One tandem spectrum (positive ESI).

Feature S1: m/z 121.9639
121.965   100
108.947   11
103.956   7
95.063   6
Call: Likely inorganic or metal-containing ion. Eluted at 615 s.

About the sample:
Organism: Homo sapiens
Mass spectrometer: maXis
Study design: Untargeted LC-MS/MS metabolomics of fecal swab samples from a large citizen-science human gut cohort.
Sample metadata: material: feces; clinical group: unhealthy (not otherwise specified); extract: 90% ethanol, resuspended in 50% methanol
Title: AmericanGut3K dataset
Tags: Fecal
